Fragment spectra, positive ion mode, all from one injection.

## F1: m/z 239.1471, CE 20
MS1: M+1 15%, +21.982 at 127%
[45.0334] 1.00 C2H5O+
[89.0579] 0.50
[104.0720] 0.05
[133.9503] 0.05
[160.8629] 0.05
[199.0243] 0.22
Annotation: Tentatively pentaethylene glycol, OCCOCCOCCOCCOCCO (C10H22O6, [M+H]+). A better scan would help confirm this. Estimated probability 0.59. Retention 27.9 min.
Chance of each structure for C10H22O6 [M+H]+: pentaethylene glycol, OCCOCCOCCOCCOCCO, p=0.59 | other, p=0.41

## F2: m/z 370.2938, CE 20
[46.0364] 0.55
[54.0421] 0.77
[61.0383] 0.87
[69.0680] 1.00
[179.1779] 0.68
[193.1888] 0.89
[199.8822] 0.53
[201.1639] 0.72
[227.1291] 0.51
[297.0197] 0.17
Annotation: Tentative composition C21H40NO4+. A better scan would help confirm this. Some main peaks are unassigned, so the spectrum may be mixed. The spectrum may be mixed. Retention 27.9 min.

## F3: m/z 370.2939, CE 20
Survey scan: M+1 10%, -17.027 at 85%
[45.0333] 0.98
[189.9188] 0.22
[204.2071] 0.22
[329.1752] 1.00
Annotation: Tentative composition C21H40NO4+. A better scan would help confirm this. Retention 27.8 min.

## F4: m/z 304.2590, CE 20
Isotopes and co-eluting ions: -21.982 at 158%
[44.0493] 0.86 C2H6N+
[45.0332] 1.00 C2H5O+
[61.0899] 0.13
[83.0191] 0.25
[115.0367] 0.51
[245.8940] 0.54
[298.3213] 0.13
Annotation: Tentative composition C18H35NNaO+. Another ion of the same compound would help confirm this. Estimated probability 0.78. Retention 27.8 min.

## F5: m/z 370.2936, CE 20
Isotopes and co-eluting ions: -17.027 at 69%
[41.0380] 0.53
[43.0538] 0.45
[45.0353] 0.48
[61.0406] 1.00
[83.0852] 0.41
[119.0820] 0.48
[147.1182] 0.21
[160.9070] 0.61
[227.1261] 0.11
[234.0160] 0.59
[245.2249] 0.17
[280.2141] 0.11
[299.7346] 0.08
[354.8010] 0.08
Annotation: Tentative composition C21H40NO4+. Some main peaks are unassigned, so the spectrum may be mixed. Retention 27.9 min.

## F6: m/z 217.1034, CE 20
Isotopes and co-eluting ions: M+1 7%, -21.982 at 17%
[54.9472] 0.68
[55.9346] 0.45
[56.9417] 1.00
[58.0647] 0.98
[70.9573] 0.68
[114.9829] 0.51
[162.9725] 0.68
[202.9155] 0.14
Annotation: Reads as inorganic or metal-containing ion. A better scan would help confirm this. Estimated probability 0.78. Retention 27.8 min.

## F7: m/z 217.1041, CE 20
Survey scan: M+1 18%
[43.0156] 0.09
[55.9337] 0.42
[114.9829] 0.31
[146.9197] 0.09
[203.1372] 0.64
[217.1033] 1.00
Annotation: Reads as inorganic or metal-containing ion. A better scan would help confirm this. Estimated probability 0.78. Retention 27.8 min.

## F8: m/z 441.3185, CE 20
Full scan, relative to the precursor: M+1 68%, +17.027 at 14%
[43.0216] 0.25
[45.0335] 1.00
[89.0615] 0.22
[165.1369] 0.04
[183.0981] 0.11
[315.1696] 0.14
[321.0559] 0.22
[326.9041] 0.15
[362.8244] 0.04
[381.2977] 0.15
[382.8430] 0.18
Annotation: Precursor loses C2H4O2 to 381.2977. Low-mass fragments fit 45.0335 C2H5O+. Retention 27.9 min.

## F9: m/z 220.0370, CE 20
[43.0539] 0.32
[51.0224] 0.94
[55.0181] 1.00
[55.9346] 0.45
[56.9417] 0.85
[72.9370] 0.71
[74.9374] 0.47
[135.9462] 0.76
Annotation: Reads as inorganic or metal-containing ion. Estimated probability 0.65. Retention 27.9 min.

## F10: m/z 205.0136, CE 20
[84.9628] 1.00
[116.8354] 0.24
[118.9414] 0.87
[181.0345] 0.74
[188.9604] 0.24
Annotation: Reads as inorganic or metal-containing ion. Estimated probability 0.65. Retention 27.9 min.

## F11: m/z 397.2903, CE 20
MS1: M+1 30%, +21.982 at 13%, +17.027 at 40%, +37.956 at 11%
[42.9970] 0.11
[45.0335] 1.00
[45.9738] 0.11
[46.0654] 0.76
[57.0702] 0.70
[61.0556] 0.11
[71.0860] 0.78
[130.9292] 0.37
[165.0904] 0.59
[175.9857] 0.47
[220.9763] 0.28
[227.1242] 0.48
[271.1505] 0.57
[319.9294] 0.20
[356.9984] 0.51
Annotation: Low-mass fragments fit 57.0702 C4H9+, 46.0654 C2H8N+, 45.0335 C2H5O+. Retention 27.9 min.

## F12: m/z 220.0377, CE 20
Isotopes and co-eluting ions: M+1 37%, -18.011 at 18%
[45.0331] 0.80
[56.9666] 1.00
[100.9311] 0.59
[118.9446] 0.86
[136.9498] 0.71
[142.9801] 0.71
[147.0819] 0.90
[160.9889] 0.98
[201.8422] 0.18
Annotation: Reads as inorganic or metal-containing ion. Estimated probability 0.65. Retention 27.9 min.

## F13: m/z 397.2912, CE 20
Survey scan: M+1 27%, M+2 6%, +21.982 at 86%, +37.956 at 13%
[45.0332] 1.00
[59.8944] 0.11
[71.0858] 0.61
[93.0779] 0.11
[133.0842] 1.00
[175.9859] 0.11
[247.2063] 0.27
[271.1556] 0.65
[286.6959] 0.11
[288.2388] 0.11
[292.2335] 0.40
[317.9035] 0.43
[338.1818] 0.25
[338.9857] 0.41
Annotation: Low-mass fragments fit 71.0858 C5H11+, 45.0332 C2H5O+. Retention 27.9 min.

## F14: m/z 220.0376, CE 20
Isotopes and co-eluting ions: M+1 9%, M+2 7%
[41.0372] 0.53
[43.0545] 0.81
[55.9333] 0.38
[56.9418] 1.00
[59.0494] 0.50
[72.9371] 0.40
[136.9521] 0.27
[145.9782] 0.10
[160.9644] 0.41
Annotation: Reads as inorganic or metal-containing ion. A better scan would help confirm this. Estimated probability 0.78. Retention 27.8 min.

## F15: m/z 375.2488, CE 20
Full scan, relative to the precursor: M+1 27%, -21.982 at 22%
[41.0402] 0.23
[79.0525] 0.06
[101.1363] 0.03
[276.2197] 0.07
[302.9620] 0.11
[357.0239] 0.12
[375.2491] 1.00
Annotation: Tentative composition C21H36NaO4+. Another ion of the same compound would help confirm this. Retention 27.9 min.

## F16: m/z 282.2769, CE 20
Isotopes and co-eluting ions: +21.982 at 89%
[43.0414] 0.48
[45.0324] 0.56 C2H5O+
[45.0394] 0.48
[55.0541] 1.00 C4H7+
[57.0334] 0.84 C3H5O+
[57.0691] 0.67 C4H9+
[85.0989] 0.48
[89.0598] 0.89
[95.0855] 0.67 C7H11+
[202.0255] 0.30
Annotation: Tentative composition C18H36NO+. A better scan would help confirm this. Estimated probability 0.86. Retention 27.9 min.

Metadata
Species: Homo sapiens
Mass spectrometer: Bruker TIMS tof MS
Study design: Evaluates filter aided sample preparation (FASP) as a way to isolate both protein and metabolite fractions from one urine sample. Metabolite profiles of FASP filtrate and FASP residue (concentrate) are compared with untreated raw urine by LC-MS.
Extract: FASP residue (concentrate)
Material: urine
Run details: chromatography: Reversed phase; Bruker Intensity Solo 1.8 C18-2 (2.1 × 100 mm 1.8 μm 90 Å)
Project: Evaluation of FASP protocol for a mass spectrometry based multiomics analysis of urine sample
